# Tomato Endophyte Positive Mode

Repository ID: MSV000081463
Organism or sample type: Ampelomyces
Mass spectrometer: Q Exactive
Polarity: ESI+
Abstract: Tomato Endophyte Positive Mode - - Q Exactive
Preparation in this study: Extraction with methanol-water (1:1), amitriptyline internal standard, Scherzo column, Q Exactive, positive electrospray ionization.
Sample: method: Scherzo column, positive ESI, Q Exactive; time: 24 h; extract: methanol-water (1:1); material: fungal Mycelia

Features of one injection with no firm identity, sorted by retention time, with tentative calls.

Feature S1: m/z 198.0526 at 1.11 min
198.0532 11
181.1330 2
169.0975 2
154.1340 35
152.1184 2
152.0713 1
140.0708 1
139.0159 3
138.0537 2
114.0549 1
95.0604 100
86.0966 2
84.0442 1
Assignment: The ion is C5H13NO5P+. This ion alone may not settle the call. Some main peaks are unassigned, so the spectrum may be mixed.

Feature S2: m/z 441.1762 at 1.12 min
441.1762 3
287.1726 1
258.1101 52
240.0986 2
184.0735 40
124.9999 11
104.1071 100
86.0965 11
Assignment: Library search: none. No formula scored well. By mass alone: 104.1071 C5H14NO+, 86.0965 C5H12N+. Commonly read as 104.1071 (choline), though other structures fit.

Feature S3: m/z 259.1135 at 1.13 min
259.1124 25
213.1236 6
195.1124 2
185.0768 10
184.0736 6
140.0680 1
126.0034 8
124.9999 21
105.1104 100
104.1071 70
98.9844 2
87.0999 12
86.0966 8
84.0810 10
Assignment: The ion is C8H21NO6P+. The selected precursor is its M+1 isotope peak.

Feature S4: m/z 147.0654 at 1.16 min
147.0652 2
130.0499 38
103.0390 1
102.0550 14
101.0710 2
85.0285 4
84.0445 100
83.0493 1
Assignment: Likely formula C6H10O4 ([M+H]+, ion C6H11O4+). Some main peaks are unassigned, so the spectrum may be mixed.

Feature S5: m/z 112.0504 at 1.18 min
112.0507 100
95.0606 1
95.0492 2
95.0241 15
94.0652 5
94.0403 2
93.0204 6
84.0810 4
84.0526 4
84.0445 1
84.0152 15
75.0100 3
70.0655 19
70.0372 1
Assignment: The ion is C4H6N3O+. A better scan would help confirm this.

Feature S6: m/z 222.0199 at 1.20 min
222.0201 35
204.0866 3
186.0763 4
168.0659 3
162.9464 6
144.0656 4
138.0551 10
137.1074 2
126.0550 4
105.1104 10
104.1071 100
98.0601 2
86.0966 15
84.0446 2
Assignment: Best ion formula, uncertain: C5H13KNO4S+. This ion alone may not settle the call. Some main peaks are unassigned, so the spectrum may be mixed.

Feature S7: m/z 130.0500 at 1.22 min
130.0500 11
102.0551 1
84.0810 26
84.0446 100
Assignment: Likely formula C5H7NO3 ([M+H]+, ion C5H8NO3+).
Structure candidates for C5H7NO3 [M+H]+, most likely first: 4-Oxoproline, O=C1CNC(C(=O)O)C1: 7% | Pyroglutamic acid, O=C1CCC(C(=O)O)N1: 4% | something else: 89%
Assigned peaks: 84.0446 = C4H6NO+ loss of CH2O2 | 130.0500 = C5H8NO3+ (precursor)

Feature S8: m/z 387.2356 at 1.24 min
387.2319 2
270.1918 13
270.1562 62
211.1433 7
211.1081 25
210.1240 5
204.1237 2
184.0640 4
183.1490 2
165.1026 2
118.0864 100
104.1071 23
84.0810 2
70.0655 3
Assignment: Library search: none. No formula scored well. By mass alone: 118.0864 C5H12NO2+, 104.1071 C5H14NO+. Commonly read as 104.1071 (choline), though other structures fit.

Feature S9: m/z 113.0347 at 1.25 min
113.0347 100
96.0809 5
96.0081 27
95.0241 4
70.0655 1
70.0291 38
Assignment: [M+H]+ of C4H4N2O2; best candidate, uncertain: Uracil, O=c1cc[nH]c(=O)[nH]1. Likely class: Diazines.
Structure candidates for C4H4N2O2 [M+H]+, most likely first: Uracil, O=c1cc[nH]c(=O)[nH]1: 62% | something else: 38%
Assigned peaks: 70.0291 = C3H4NO+ loss of HNCO | 95.0241 = C4H3N2O+ loss of H2O | 96.0081 = C4H2NO2+ loss of NH3 | 113.0347 = C4H5N2O2+ (precursor)

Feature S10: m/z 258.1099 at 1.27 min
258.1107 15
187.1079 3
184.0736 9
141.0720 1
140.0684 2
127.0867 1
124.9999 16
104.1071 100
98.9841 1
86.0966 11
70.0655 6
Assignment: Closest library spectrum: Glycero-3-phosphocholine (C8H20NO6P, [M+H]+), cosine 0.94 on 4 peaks; too weak to name it. Tentative formulas, best first: C8H21NO6P+ (score 0.65, explains 82%); C10H21KNO4+ (score 0.16, explains 82%); C13H17NNaO3+ (score 0.10, explains 87%). Assuming C8H21NO6P+: main product ions: 184.0736 C5H15NO4P+, 124.9999 C2H6O4P+, 104.1071 C5H14NO+, 86.0966 C5H12N+, 70.0655 C4H8N+.

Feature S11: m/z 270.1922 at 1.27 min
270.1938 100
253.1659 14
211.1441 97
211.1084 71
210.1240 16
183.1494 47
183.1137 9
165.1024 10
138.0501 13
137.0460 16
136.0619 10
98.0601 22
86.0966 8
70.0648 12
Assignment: Tentatively cyclo(L-Leu-Arg), CC(C)CC1NC(=O)C(CCCNC(=N)N)NC1=O or a related isomer (C12H23N5O2, [M+H]+).
Structure candidates for C12H23N5O2 [M+H]+, most likely first: cyclo(L-Leu-Arg), CC(C)CC1NC(=O)C(CCCNC(=N)N)NC1=O: 54% | CCC(C)C1NC(=O)C(CCCNC(=N)N)NC1=O (in silico): 6% | something else: 40%
Assigned peaks: 70.0648 = C4H8N+ | 86.0966 = C5H12N+ | 98.0601 = C5H8NO+ | 136.0619 = C5H6N5+ | 137.0460 = C5H5N4O+ | 165.1024 = C9H13N2O+ | 183.1137 = C9H15N2O2+ loss of C3H9N3 | 183.1494 = C10H19N2O+ loss of C2H5N3O | 210.1240 = C10H16N3O2+ loss of C2H8N2 | 211.1441 = C11H19N2O2+ loss of CH5N3 | 253.1659 = C12H21N4O2+ loss of NH3 | 270.1938 = C12H24N5O2+ (precursor)

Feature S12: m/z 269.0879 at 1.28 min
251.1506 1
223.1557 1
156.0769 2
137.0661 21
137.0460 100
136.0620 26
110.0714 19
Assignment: Likely Inosine, O=c1nc[nH]c2c1ncn2C1OC(CO)C(O)C1O (C10H12N4O5, [M+H]+). Likely class: Purine nucleosides.
Structure candidates for C10H12N4O5 [M+H]+, most likely first: Inosine, O=c1nc[nH]c2c1ncn2C1OC(CO)C(O)C1O: 84% | Allopurinol riboside, OCC1OC(n2ncc3c(O)ncnc32)C(O)C1O: 7% | something else: 9%
Assigned peaks: 110.0714 = C5H8N3+ | 137.0460 = C5H5N4O+ (piece *n1cnc2c(=O)nc[nH]c21)

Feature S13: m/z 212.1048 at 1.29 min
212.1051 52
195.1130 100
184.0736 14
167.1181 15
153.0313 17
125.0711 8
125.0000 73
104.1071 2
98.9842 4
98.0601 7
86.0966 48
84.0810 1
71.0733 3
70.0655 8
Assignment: Likely formula C7H19NO4P ([M]+, ion C7H19NO4P+).
Structure candidates for C7H19NO4P [M]+, most likely first: 2-[ethoxy(hydroxy)phosphoryl]oxyethyl-trimethylazanium, CCOP(=O)(O)OCC[N+](C)(C)C: 49% | 2-dimethoxyphosphoryloxyethyl(trimethyl)azanium, COP(=O)(OC)OCC[N+](C)(C)C: 3% | something else: 48%
Assigned peaks: 70.0655 = C4H8N+ | 86.0966 = C5H12N+ | 98.0601 = C5H8NO+ | 125.0000 = C2H6O4P+ loss of C5H13N | 153.0313 = C4H10O4P+ loss of C3H9N | 184.0736 = C5H15NO4P+ loss of C2H4 | 212.1051 = C7H19NO4P+ (precursor)

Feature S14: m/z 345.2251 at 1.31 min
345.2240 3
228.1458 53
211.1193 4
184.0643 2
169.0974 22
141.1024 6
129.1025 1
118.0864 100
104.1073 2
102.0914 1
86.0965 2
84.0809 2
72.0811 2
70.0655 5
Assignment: Likely formula C14H28N6O4 ([M+H]+, ion C14H29N6O4+). A better scan would help confirm this.
Assigned peaks: 70.0655 = C4H8N+ | 118.0864 = C5H12NO2+ | 141.1024 = C7H13N2O+ | 169.0974 = C8H13N2O2+ | 228.1458 = C9H18N5O2+ | 345.2240 = C14H29N6O4+ (precursor)

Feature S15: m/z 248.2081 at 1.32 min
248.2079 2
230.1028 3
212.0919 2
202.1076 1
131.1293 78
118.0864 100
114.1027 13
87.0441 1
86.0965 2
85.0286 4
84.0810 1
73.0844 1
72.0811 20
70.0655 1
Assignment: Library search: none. Tentative formulas, best first: C10H26N5O2+ (score 0.68, explains 87%). If right, neutral C10H25N5O2, [M+H]+. Assuming C10H26N5O2+: peaks explained: 131.1293 C5H15N4+, 118.0864 C5H12NO2+, 114.1027 C5H12N3+, 85.0286 C4H5O2+, 72.0811 C4H10N+.

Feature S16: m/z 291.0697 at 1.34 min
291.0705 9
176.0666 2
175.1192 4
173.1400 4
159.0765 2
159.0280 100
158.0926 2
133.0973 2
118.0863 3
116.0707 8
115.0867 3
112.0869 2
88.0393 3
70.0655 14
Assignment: Tentatively Inosine, O=c1nc[nH]c2c1ncn2C1OC(CO)C(O)C1O or a related isomer (C10H12N4O5, [M+Na]+).
Structure candidates for C10H12N4O5 [M+Na]+, most likely first: Inosine, O=c1nc[nH]c2c1ncn2C1OC(CO)C(O)C1O: 43% | O=C1N=CN=C2C1C=NN2C1OC(CO)C(O)C1O: 4% | 2-(hydroxymethyl)-5-(7H-purin-6-yloxy)oxolane-3,4-diol, OCC1OC(Oc2ncnc3nc[nH]c23)C(O)C1O: 3% | something else: 50%
Assigned peaks: 70.0655 = C4H8N+ | 116.0707 = C5H10NO2+ | 159.0280 = C5H4N4NaO+ | 291.0705 = C10H12N4NaO5+ (precursor)

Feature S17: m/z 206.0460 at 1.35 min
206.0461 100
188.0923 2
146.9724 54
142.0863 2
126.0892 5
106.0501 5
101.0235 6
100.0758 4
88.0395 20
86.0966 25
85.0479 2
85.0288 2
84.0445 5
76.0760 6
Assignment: Likely formula C5H13NO4S ([M+Na]+, ion C5H13NNaO4S+). Likely class: Organic sulfuric acids and derivatives.
Structure candidates for C5H13NO4S [M+Na]+, most likely first: choline sulfate, C[N+](C)(C)CCOS(=O)(=O)[O-]: 46% | something else: 54%
Assigned peaks: 76.0760 = C3H10NO+ | 84.0445 = C4H6NO+ | 86.0966 = C5H12N+ | 88.0395 = C3H6NO2+ | 100.0758 = C5H10NO+ | 101.0235 = C4H5O3+ | 106.0501 = C3H8NO3+ loss of C2H5NaOS | 126.0892 = C5H13NNaO+ loss of SO3 | 146.9724 = C2H4NaO4S+ loss of C3H9N | 206.0461 = C5H13NNaO4S+ (precursor)

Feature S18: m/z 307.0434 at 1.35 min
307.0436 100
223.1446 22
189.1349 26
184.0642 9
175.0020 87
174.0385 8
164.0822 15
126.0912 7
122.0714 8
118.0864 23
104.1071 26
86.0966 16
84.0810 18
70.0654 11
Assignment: [M+K]+ of C10H12N4O5; best candidate, uncertain: Inosine, O=c1nc[nH]c2c1ncn2C1OC(CO)C(O)C1O. This ion alone may not settle the call.
Assigned peaks: 70.0654 = C4H8N+ | 84.0810 = C5H10N+ | 122.0714 = C6H8N3+ | 126.0912 = C7H12NO+ | 164.0822 = C8H10N3O+ | 175.0020 = C5H4KN4O+ | 307.0436 = C10H12KN4O5+ (precursor)

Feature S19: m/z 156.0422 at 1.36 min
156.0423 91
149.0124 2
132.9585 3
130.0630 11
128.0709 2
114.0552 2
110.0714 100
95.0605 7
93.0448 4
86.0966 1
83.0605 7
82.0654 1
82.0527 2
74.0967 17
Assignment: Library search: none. No formula scored well.

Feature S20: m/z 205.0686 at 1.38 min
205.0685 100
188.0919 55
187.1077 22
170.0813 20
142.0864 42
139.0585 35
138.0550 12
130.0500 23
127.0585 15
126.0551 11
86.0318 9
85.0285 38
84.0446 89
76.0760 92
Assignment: Best ion formula, uncertain: C6H14NaO6+. A better scan would help confirm this. Some main peaks are unassigned, so the spectrum may be mixed.

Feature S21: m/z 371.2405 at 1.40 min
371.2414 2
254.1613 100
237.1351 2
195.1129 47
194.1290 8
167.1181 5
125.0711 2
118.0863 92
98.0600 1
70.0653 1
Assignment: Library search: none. No formula scored well. By mass alone: 118.0863 C5H12NO2+.

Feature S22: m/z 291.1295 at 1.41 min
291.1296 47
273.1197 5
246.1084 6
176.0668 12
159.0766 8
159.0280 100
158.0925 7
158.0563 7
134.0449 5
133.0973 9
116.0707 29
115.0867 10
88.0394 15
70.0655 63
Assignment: Likely Argininosuccinic acid, N=C(NCCCC(N)C(=O)O)NC(CC(=O)O)C(=O)O (C10H18N4O6, [M+H]+). Likely class: Carboxylic acids and derivatives.
Structure candidates for C10H18N4O6 [M+H]+, most likely first: Argininosuccinic acid, N=C(NCCCC(N)C(=O)O)NC(CC(=O)O)C(=O)O: 87% | something else: 13%
Assigned peaks: 70.0655 = C4H8N+ | 88.0394 = C3H6NO2+ | 115.0867 = C5H11N2O+ | 116.0707 = C5H10NO2+ (piece *CCCC(N)C(=O)O) | 133.0973 = C5H13N2O2+ (piece *NCCCC(N)C(=O)O) | 134.0449 = C4H8NO4+ (piece *NC(CC(=O)O)C(=O)O) | 158.0563 = C5H8N3O3+ | 158.0925 = C6H12N3O2+ (piece *C(=N)NCCCC(N)C(=O)O) | 159.0766 = C6H11N2O3+ | 176.0668 = C5H10N3O4+ (piece *NC(=N)NC(CC(=O)O)C(=O)O) | 246.1084 = C9H16N3O5+ loss of CH3NO | 273.1197 = C10H17N4O5+ loss of H2O | 291.1296 = C10H19N4O6+ (precursor)

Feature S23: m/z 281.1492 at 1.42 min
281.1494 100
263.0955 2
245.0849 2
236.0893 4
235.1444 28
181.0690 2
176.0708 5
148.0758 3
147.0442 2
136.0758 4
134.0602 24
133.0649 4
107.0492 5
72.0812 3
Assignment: Best ion formula, uncertain: C14H21N2O4+. Likely class: Carboxylic acids and derivatives.
Structure candidates for C14H20N2O4 [M+H]+, most likely first: CCC(C)C(N=Cc1c(CO)cnc(C)c1O)C(=O)O: 8% | Val-Tyr, CC(C)C(N)C(=O)NC(Cc1ccc(O)cc1)C(=O)O: 3% | something else: 89%
Assigned peaks: 72.0812 = C4H10N+ | 107.0492 = C7H7O+ | 133.0649 = C9H9O+ | 134.0602 = C8H8NO+ | 136.0758 = C8H10NO+ | 147.0442 = C9H7O2+ | 148.0758 = C9H10NO+ | 176.0708 = C10H10NO2+ | 235.1444 = C13H19N2O2+ loss of CH2O2 | 281.1494 = C14H21N2O4+ (precursor)

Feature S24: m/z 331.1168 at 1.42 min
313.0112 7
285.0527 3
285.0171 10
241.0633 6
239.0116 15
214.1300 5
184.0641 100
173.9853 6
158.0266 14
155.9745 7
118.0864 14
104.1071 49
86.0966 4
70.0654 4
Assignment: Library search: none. No formula scored well. By mass alone: 118.0864 C5H12NO2+, 104.1071 C5H14NO+. Commonly read as 104.1071 (choline), though other structures fit.

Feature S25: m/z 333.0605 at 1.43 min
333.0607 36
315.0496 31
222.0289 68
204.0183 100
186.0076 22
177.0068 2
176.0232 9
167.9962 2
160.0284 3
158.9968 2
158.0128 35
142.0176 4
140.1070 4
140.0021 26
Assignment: Likely metal adduct ion.

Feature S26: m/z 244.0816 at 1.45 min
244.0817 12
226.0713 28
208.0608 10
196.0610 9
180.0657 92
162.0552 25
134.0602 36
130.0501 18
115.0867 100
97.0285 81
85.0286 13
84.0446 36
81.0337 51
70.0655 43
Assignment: The ion is C10H14NO6+. Likely class: Carboxylic acids and derivatives.
Assigned peaks: 70.0655 = C4H8N+ | 81.0337 = C5H5O+ | 84.0446 = C4H6NO+ | 85.0286 = C4H5O2+ | 97.0285 = C5H5O2+ | 130.0501 = C5H8NO3+ | 134.0602 = C8H8NO+ | 162.0552 = C9H8NO2+ loss of CH6O4 | 180.0657 = C9H10NO3+ loss of CH2O2 + H2O | 196.0610 = C9H10NO4+ loss of CH4O2 | 208.0608 = C10H10NO4+ loss of 2 H2O | 226.0713 = C10H12NO5+ loss of H2O | 244.0817 = C10H14NO6+ (precursor)

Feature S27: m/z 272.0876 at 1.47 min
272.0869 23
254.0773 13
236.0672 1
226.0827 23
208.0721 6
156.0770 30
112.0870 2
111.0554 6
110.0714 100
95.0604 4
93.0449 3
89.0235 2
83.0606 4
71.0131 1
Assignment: Tentatively O=C(CC(O)C(=O)O)NC(Cc1cnc[nH]1)C(=O)O or a related isomer (C10H13N3O6, [M+H]+). Likely class: Carboxylic acids and derivatives.
Structure candidates for C10H13N3O6 [M+H]+, most likely first: O=C(CC(O)C(=O)O)NC(Cc1cnc[nH]1)C(=O)O: 36% | O=C(O)CC(O)C(=O)NC(Cc1cnc[nH]1)C(=O)O (in silico): 10% | something else: 54%
Assigned peaks: 110.0714 = C5H8N3+ | 111.0554 = C5H7N2O+ | 156.0770 = C6H10N3O2+ | 208.0721 = C9H10N3O3+ loss of CH2O2 + H2O | 226.0827 = C9H12N3O4+ loss of CH2O2 | 254.0773 = C10H12N3O5+ loss of H2O | 272.0869 = C10H14N3O6+ (precursor)

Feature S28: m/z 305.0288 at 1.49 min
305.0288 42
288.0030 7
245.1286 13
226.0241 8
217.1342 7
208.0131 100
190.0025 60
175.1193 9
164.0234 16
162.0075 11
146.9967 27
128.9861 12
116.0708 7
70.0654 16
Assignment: Likely metal adduct ion.

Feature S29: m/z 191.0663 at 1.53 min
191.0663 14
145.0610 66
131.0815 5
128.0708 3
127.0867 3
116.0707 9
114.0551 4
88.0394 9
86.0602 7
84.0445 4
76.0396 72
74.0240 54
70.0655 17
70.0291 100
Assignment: [M+H]+ of C6H10N2O5; best candidate, uncertain: H-ASP(GLY-OH)-OH, NC(CC(=O)NCC(=O)O)C(=O)O. Likely class: Carboxylic acids and derivatives.
Structure candidates for C6H10N2O5 [M+H]+, most likely first: H-ASP(GLY-OH)-OH, NC(CC(=O)NCC(=O)O)C(=O)O: 55% | NC(CC(=O)O)C(=O)NCC(=O)O: 8% | something else: 37%
Assigned peaks: 70.0291 = C3H4NO+ | 70.0655 = C4H8N+ | 74.0240 = C2H4NO2+ | 76.0396 = C2H6NO2+ | 86.0602 = C4H8NO+ | 88.0394 = C3H6NO2+ | 114.0551 = C5H8NO2+ loss of CH3NO3 | 116.0707 = C5H10NO2+ loss of CHNO3 | 145.0610 = C5H9N2O3+ loss of CH2O2 | 191.0663 = C6H11N2O5+ (precursor)
